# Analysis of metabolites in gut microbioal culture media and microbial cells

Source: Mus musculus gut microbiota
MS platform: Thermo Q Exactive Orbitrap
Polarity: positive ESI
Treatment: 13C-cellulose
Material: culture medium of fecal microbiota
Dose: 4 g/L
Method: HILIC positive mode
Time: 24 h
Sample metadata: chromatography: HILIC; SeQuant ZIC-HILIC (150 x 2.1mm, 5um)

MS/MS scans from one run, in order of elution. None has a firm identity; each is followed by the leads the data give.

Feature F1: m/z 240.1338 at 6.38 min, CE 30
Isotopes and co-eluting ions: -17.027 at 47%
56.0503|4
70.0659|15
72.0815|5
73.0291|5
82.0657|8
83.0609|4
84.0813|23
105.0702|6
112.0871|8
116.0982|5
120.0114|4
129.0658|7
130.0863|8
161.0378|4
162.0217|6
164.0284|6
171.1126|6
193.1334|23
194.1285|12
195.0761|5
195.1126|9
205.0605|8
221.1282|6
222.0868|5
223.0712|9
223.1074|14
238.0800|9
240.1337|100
Tentative composition C11H18N3O3+.
Peak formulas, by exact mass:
  240.1337 C11H18N3O3+ (precursor)
  223.1074 C11H15N2O3+ (NH3 lost)
  195.1126 C10H15N2O2+ (CH3NO lost)
  195.0761 C9H11N2O3+ (C2H7N lost)
  194.1285 C10H16N3O+ (CH2O2 lost)
  171.1126 C8H15N2O2+ (C3H3NO lost)
  130.0863 C6H12NO2+ (C5H6N2O lost)
  129.0658 C5H9N2O2+ (C6H9NO lost)
  112.0871 C5H10N3+ (C6H8O3 lost)
  105.0702 C8H9+ (C3H9N3O3 lost)
  84.0813 C5H10N+ (C6H8N2O3 lost)
  83.0609 C4H7N2+ (C7H11NO3 lost)
  82.0657 C5H8N+ (C6H10N2O3 lost)
  73.0291 C3H5O2+ (C8H13N3O lost)
  72.0815 C4H10N+ (C7H8N2O3 lost)
  70.0659 C4H8N+ (C7H10N2O3 lost)
  56.0503 C3H6N+ (C8H12N2O3 lost)

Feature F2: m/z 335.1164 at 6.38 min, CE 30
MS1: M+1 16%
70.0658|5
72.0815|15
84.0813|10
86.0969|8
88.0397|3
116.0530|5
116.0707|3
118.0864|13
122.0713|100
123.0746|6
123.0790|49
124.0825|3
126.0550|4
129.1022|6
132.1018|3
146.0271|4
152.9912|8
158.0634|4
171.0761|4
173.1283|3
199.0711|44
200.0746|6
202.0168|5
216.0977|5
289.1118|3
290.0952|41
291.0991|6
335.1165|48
Losses from the precursor: CH3NO to 290.0952. Fragments with one fitting formula: 129.1022 C6H13N2O+, 122.0713 C6H8N3+, 118.0864 C5H12NO2+, 86.0969 C5H12N+, 84.0813 C5H10N+, 72.0815 C4H10N+, 70.0658 C4H8N+. Formula: undetermined. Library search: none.

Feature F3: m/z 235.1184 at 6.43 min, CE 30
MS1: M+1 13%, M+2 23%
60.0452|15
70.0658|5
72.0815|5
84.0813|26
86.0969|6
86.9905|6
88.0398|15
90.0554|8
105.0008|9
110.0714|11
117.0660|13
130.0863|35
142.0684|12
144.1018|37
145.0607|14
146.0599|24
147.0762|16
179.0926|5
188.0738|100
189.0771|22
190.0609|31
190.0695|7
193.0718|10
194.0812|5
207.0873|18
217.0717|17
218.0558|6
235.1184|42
Losses from the precursor: C2H4 to 207.0873, C2H7N to 190.0609. Fragments with one fitting formula: 144.1018 C7H14NO2+, 130.0863 C6H12NO2+, 117.0660 C4H9N2O2+, 110.0714 C5H8N3+, 90.0554 C3H8NO2+, 88.0398 C3H6NO2+, 86.0969 C5H12N+, 84.0813 C5H10N+. Possible markers: 84.0813 (lysine or pipecolate immonium). Formula: undetermined. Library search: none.

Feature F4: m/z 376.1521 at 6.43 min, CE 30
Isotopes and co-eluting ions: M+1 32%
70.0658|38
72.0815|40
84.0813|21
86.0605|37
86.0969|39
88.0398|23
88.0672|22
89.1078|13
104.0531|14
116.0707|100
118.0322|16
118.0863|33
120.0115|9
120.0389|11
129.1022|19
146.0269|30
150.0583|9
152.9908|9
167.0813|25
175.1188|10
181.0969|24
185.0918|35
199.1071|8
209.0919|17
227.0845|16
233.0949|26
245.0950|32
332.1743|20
Fragments with one fitting formula: 129.1022 C6H13N2O+, 118.0863 C5H12NO2+, 116.0707 C5H10NO2+, 89.1078 C4H13N2+, 88.0398 C3H6NO2+, 86.0969 C5H12N+, 86.0605 C4H8NO+, 84.0813 C5H10N+, 72.0815 C4H10N+, 70.0658 C4H8N+. Possible markers: 86.0969 (leucine or isoleucine immonium), 84.0813 (lysine or pipecolate immonium), 70.0658 (proline immonium). Formula: undetermined. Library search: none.

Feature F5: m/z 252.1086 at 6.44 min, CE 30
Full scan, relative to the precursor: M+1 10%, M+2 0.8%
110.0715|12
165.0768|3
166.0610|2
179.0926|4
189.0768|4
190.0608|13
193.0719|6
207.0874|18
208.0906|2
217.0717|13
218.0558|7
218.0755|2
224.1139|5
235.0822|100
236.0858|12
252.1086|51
C10H14N5O3+; most likely C10H13N5O3 as [M+H]+. No structure assigned.
Peak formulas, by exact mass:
  252.1086 C10H14N5O3+ (precursor)
  235.0822 C10H11N4O3+ (NH3 lost)
  224.1139 C9H14N5O2+ (CO lost)
  217.0717 C10H9N4O2+ (H2O + NH3 lost)
  207.0874 C9H11N4O2+ (CH3NO lost)
  193.0719 C8H9N4O2+ (C2H5NO lost)
  190.0608 C9H8N3O2+ (CH6N2O lost)
  189.0768 C9H9N4O+ (CH5NO2 lost)
  179.0926 C8H11N4O+ (C2H3NO2 lost)
  110.0715 C5H8N3+ (C5H6N2O3 lost)
Candidates, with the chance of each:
  NC(=O)CC1NC(=O)C(Cc2cnc[nH]2)NC1=O as [M+H]+ (in silico), p=20%
  Asparaginyl-Histidine, NC(=O)CC(N)C(=O)NC(Cc1c[nH]cn1)C(=O)O as [M+H-H2O]+, p=4%
  something else, p=76%

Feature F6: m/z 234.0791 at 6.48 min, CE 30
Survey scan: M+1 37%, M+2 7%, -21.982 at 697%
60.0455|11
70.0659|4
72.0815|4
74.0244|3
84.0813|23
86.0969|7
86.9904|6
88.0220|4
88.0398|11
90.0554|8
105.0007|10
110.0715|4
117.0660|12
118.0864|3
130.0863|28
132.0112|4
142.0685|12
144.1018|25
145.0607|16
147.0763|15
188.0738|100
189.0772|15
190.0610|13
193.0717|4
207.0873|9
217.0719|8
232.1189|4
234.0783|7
Losses from the precursor: CH2O2 to 188.0738. Fragments with one fitting formula: 144.1018 C7H14NO2+, 130.0863 C6H12NO2+, 90.0554 C3H8NO2+, 88.0398 C3H6NO2+, 86.0969 C5H12N+, 84.0813 C5H10N+. Possible markers: 84.0813 (lysine or pipecolate immonium). Formula: undetermined. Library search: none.

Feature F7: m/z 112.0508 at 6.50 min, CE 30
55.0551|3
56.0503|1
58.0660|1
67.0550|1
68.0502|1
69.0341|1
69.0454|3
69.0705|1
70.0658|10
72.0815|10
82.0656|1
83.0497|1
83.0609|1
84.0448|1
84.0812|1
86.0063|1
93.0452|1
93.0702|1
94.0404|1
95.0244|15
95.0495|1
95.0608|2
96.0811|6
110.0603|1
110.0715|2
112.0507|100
C4H6N3O+; most likely C4H5N3O as [M+H]+. No structure assigned.

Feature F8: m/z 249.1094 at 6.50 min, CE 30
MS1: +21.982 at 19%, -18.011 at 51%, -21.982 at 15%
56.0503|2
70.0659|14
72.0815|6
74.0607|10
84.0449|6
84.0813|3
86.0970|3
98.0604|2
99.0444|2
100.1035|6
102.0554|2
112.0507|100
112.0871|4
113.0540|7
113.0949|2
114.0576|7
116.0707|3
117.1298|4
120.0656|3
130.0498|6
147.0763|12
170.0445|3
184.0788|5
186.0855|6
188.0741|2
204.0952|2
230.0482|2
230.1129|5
Fragments with one fitting formula: 147.0763 C5H11N2O3+, 130.0498 C5H8NO3+, 112.0507 C4H6N3O+, 84.0449 C4H6NO+, 74.0607 C3H8NO+, 72.0815 C4H10N+, 70.0659 C4H8N+. Candidate ion formulas, none certain: C10H13N6O2+ (score 0.22, explains 57%). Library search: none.

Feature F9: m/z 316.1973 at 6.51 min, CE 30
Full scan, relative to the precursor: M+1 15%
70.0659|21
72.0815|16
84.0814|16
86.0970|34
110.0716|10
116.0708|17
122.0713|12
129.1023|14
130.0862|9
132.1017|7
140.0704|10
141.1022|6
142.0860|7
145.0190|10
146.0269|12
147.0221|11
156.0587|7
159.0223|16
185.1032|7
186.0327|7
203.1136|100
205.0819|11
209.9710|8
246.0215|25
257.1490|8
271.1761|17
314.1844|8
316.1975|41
Tentative composition C13H26N5O4+.
Peak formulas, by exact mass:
  316.1975 C13H26N5O4+ (precursor)
  271.1761 C12H23N4O3+ (CH3NO lost)
  257.1490 C12H21N2O4+ (CH5N3 lost)
  203.1136 C7H15N4O3+ (C6H11NO lost)
  185.1032 C7H13N4O2+ (C6H13NO2 lost)
  142.0860 C7H12NO2+ (C6H14N4O2 lost)
  141.1022 C7H13N2O+ (C6H13N3O3 lost)
  140.0704 C7H10NO2+ (C6H16N4O2 lost)
  132.1017 C6H14NO2+ (C7H12N4O2 lost)
  130.0862 C6H12NO2+ (C7H14N4O2 lost)
  129.1023 C6H13N2O+ (C7H13N3O3 lost)
  122.0713 C6H8N3+ (C7H18N2O4 lost)
  116.0708 C5H10NO2+
  110.0716 C5H8N3+
  86.0970 C5H12N+
  84.0814 C5H10N+
  72.0815 C4H10N+
  70.0659 C4H8N+

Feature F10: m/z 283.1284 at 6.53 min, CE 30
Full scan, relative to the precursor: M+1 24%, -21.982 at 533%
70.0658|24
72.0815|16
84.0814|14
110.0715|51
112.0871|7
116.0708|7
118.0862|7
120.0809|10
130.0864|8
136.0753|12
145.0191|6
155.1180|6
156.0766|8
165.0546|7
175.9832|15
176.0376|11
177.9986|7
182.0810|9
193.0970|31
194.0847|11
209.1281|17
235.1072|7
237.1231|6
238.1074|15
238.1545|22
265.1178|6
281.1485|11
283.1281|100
Tentative composition C13H19N2O5+. This spectrum alone may not be enough to confirm it.
Peak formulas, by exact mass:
  283.1281 C13H19N2O5+ (precursor)
  265.1178 C13H17N2O4+ (H2O lost)
  238.1074 C12H16NO4+ (CH3NO lost)
  237.1231 C12H17N2O3+ (CH2O2 lost)
  235.1072 C12H15N2O3+ (CH4O2 lost)
  209.1281 C11H17N2O2+ (C2H2O3 lost)
  194.0847 C13H10N2+•
  193.0970 C10H13N2O2+ (C3H6O3 lost)
  182.0810 C9H12NO3+ (C4H7NO2 lost)
  165.0546 C9H9O3+ (C4H10N2O2 lost)
  155.1180 C8H15N2O+ (C5H4O4 lost)
  136.0753 C8H10NO+ (C5H9NO4 lost)
  130.0864 C6H12NO2+ (C7H7NO3 lost)
  120.0809 C8H10N+ (C5H9NO5 lost)
  118.0862 C5H12NO2+ (C8H7NO3 lost)
  116.0708 C5H10NO2+ (C8H9NO3 lost)
  84.0814 C5H10N+ (C8H9NO5 lost)
  72.0815 C4H10N+
  70.0658 C4H8N+

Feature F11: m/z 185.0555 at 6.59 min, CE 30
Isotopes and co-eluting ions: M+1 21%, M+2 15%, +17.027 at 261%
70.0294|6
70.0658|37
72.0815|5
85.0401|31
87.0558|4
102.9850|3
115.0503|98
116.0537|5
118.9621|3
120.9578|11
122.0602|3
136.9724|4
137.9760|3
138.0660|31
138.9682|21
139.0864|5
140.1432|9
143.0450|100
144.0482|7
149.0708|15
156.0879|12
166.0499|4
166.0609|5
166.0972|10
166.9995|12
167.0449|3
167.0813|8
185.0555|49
Tentative composition C7H9N2O4+.
Peak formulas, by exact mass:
  185.0555 C7H9N2O4+ (precursor)
  143.0450 C5H7N2O3+ (C2H2O lost)
  115.0503 C4H7N2O2+ (C3H2O2 lost)
  87.0558 C3H7N2O+ (C4H2O3 lost)
  85.0401 C3H5N2O+ (C4H4O3 lost)
  70.0658 C4H8N+ (C3HNO4 lost)
  70.0294 C3H4NO+ (C4H5NO3 lost)

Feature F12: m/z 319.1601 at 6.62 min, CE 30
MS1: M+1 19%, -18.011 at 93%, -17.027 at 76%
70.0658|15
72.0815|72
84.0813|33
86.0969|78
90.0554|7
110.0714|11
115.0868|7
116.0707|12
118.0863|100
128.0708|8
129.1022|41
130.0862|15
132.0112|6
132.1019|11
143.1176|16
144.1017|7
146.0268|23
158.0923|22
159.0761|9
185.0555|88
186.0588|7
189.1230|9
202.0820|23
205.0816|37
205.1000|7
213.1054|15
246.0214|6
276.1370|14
Tentative composition C12H23N4O6+. Another ion of the same compound would help confirm this.
Peak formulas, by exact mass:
  205.0816 C7H13N2O5+ (C5H10N2O lost)
  202.0820 C7H12N3O4+ (C5H11NO2 lost)
  189.1230 C8H17N2O3+ (C4H6N2O3 lost)
  185.0555 C7H9N2O4+ (C5H14N2O2 lost)
  159.0761 C6H11N2O3+ (C6H12N2O3 lost)
  158.0923 C6H12N3O2+ (C6H11NO4 lost)
  144.1017 C7H14NO2+ (C5H9N3O4 lost)
  143.1176 C7H15N2O+ (C5H8N2O5 lost)
  132.1019 C6H14NO2+ (C6H9N3O4 lost)
  130.0862 C6H12NO2+ (C6H11N3O4 lost)
  129.1022 C6H13N2O+ (C6H10N2O5 lost)
  128.0708 C6H10NO2+ (C6H13N3O4 lost)
  118.0863 C5H12NO2+
  116.0707 C5H10NO2+
  115.0868 C5H11N2O+
  110.0714 C5H8N3+
  90.0554 C3H8NO2+
  86.0969 C5H12N+
  84.0813 C5H10N+
  72.0815 C4H10N+
  70.0658 C4H8N+

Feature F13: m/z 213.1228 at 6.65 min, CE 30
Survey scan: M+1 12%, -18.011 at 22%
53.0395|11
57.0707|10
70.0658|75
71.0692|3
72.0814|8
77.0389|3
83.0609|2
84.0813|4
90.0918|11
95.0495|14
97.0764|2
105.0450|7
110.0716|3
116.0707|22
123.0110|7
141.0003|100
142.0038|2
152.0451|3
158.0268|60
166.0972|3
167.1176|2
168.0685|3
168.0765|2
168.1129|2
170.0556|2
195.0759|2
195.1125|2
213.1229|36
C10H17N2O3+; most likely C10H16N2O3 as [M+H]+. No structure assigned.

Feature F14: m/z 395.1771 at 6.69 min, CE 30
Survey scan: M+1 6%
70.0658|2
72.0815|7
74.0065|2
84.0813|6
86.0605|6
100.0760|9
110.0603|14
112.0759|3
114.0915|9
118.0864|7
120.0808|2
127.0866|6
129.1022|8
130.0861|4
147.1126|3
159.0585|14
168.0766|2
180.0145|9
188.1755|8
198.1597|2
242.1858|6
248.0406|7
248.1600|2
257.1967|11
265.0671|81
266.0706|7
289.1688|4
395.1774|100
Fragments with one fitting formula: 129.1022 C6H13N2O+, 127.0866 C6H11N2O+, 118.0864 C5H12NO2+, 114.0915 C6H12NO+, 110.0603 C6H8NO+, 100.0760 C5H10NO+, 86.0605 C4H8NO+, 84.0813 C5H10N+, 72.0815 C4H10N+. Formula: undetermined. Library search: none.

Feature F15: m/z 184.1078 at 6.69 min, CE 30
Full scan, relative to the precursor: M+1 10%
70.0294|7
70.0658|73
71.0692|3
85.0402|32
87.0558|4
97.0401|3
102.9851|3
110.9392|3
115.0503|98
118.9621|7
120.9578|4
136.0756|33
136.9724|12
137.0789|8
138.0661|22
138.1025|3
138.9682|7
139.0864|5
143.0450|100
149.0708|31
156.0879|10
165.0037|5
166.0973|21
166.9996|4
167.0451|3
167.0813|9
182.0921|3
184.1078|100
The ion is C8H14N3O2+.
Peak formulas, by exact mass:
  184.1078 C8H14N3O2+ (precursor)
  167.0813 C8H11N2O2+ (NH3 lost)
  166.0973 C8H12N3O+ (H2O lost)
  149.0708 C8H9N2O+ (H2O + NH3 lost)
  139.0864 C7H11N2O+ (CH3NO lost)
  138.0661 C6H8N3O+ (C2H6O lost)
  115.0503 C4H7N2O2+ (C4H7N lost)
  85.0402 C3H5N2O+ (C5H9NO lost)
  70.0658 C4H8N+ (C4H6N2O2 lost)
  70.0294 C3H4NO+ (C5H10N2O lost)

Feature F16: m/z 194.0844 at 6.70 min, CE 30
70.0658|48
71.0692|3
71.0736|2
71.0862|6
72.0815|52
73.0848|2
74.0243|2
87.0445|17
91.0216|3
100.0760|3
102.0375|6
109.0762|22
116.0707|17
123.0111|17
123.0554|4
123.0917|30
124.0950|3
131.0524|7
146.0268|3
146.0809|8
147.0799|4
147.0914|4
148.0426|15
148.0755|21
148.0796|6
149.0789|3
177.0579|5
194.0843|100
C7H16NO3S+; most likely C7H15NO3S as [M+H]+. No structure assigned.
Peak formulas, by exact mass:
  194.0843 C7H16NO3S+ (precursor)
  177.0579 C7H13O3S+ (NH3 lost)
  148.0796 C6H14NOS+ (CH2O2 lost)
  148.0426 C5H10NO2S+ (C2H6O lost)
  146.0809 C6H12NO3+ (CH4S lost)
  146.0268 C5H8NO2S+ (C2H8O lost)
  131.0524 C6H11OS+ (CH5NO2 lost)
  123.0111 C3H7O3S+ (C4H9N lost)
  116.0707 C5H10NO2+ (C2H6OS lost)
  102.0375 C4H8NS+ (C3H8O3 lost)
  100.0760 C5H10NO+ (C2H6O2S lost)
  91.0216 C3H7OS+ (C4H9NO2 lost)
  87.0445 C4H7O2+ (C3H9NOS lost)
  74.0243 C2H4NO2+ (C5H12OS lost)
  72.0815 C4H10N+ (C3H6O3S lost)
  71.0862 C5H11+ (C2H5NO3S lost)
  70.0658 C4H8N+ (C3H8O3S lost)

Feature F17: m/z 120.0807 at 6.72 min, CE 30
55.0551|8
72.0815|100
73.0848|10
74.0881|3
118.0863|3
Tentative composition C8H10N+. Possibly formed in the source. The spectrum may be mixed.

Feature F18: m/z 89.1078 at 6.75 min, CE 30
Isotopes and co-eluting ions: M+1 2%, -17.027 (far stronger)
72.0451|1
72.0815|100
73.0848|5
C4H13N2+; most likely C4H12N2 as [M+H]+. No structure assigned. Class: Organonitrogen compounds.
Peak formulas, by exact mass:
  72.0815 C4H10N+ (NH3 lost)
Candidates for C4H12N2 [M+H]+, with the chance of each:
  Putrescine, NCCCCN, p=45%
  something else, p=55%

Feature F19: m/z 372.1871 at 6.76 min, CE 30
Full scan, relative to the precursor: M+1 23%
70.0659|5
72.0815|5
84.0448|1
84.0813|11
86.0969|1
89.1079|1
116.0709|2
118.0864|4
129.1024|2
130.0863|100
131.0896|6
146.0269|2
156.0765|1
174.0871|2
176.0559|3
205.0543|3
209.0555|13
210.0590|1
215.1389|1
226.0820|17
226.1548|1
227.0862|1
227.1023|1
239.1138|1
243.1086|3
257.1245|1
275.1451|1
Tentative composition C15H26N5O6+. Another ion of the same compound would help confirm this.
Peak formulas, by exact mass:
  226.0820 C9H12N3O4+ (C6H14N2O2 lost)
  209.0555 C9H9N2O4+ (C6H17N3O2 lost)
  130.0863 C6H12NO2+
  118.0864 C5H12NO2+
  84.0813 C5H10N+
  72.0815 C4H10N+
  70.0659 C4H8N+
